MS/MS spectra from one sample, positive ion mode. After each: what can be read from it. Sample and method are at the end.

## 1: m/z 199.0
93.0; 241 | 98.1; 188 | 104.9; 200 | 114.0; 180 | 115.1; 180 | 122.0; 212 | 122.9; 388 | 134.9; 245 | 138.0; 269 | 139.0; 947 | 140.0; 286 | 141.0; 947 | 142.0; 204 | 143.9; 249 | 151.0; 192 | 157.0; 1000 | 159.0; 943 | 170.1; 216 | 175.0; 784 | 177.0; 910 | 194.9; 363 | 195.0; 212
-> Likely inorganic or metal-containing ion. Confidence 0.65. RT 7.0 min.

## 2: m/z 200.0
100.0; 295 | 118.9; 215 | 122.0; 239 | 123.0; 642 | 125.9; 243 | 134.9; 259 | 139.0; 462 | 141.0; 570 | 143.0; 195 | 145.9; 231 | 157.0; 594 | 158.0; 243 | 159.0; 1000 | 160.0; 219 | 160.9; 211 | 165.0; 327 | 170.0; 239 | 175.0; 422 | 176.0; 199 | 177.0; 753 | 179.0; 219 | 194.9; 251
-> Likely inorganic or metal-containing ion. Confidence 0.65. RT 7.1 min.

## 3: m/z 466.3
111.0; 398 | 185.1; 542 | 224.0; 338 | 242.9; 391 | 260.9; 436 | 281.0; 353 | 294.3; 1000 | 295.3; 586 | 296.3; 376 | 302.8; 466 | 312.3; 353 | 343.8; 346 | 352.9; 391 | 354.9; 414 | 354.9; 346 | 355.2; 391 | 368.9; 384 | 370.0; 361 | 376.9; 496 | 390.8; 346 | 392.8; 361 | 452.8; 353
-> Best ion formula, uncertain: C23H49NO6P+. A better scan would help confirm this. RT 6.9 min.

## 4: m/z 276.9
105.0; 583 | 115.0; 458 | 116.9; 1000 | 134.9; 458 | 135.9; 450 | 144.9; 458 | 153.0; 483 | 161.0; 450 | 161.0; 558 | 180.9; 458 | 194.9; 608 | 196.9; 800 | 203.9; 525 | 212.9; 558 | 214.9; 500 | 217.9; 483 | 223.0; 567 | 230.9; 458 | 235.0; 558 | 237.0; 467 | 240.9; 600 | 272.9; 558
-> Likely inorganic or metal-containing ion. Confidence 0.65. RT 6.9 min.

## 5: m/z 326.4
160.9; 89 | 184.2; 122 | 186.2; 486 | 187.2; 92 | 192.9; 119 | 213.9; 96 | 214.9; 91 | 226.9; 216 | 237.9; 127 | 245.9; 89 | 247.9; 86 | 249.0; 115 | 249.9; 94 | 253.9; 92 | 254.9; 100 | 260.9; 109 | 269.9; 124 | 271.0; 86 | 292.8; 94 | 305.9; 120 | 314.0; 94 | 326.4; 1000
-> Best ion formula, uncertain: C22H48N+. A better scan would help confirm this. RT 6.9 min.

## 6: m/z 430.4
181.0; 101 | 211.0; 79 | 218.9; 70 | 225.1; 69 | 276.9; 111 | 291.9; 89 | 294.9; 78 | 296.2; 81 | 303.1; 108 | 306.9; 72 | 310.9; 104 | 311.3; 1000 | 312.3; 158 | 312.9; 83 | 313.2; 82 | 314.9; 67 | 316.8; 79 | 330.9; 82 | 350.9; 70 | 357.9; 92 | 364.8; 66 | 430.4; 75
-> Tentatively bis(2-hydroxyethyl)-methyl-(2-octadecanoyloxyethyl)azanium, CCCCCCCCCCCCCCCCCC(=O)OCC[N+](C)(CCO)CCO or a related isomer (C25H52NO4, [M]+). A better scan would help confirm this. Confidence 0.50. RT 7.0 min.
Possible structures (probability): bis(2-hydroxyethyl)-methyl-(2-octadecanoyloxyethyl)azanium, CCCCCCCCCCCCCCCCCC(=O)OCC[N+](C)(CCO)CCO as [M]+, p=0.50; 2-(2-prop-2-enoxyethoxy)ethyl octadecanoate, C=CCOCCOCCOC(=O)CCCCCCCCCCCCCCCCC as [M+NH4]+, p=0.03; 2-[2-[2-(methylamino)ethoxy]ethoxy]ethyl octadecanoate, CCCCCCCCCCCCCCCCCC(=O)OCCOCCOCCNC as [M+H]+, p=0.03; none of these, p=0.44

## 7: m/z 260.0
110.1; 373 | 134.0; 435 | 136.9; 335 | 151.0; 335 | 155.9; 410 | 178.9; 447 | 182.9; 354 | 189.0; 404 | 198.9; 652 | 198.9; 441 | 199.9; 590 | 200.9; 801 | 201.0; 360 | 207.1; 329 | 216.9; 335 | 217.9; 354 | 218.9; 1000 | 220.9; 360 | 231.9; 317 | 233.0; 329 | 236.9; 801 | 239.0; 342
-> Likely inorganic or metal-containing ion. Confidence 0.65. RT 6.9 min.

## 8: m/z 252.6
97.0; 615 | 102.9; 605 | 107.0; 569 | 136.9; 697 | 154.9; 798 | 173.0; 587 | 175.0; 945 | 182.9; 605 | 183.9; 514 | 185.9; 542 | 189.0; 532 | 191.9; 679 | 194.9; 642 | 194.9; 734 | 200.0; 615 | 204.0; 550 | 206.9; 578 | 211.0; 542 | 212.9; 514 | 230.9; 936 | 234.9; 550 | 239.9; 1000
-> Likely inorganic or metal-containing ion. Confidence 0.65. RT 6.9 min.

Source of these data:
Organism or sample type: Homo sapiens
Acquired on: maXis
Sample: clinical group: cystic fibrosis; extract: ethyl acetate then methanol; material: sputum; method: Bruker maXis qTOF, positive mode, LC-MS/MS
Dataset: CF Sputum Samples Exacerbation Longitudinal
Keywords: cystic fibrosis, sputum
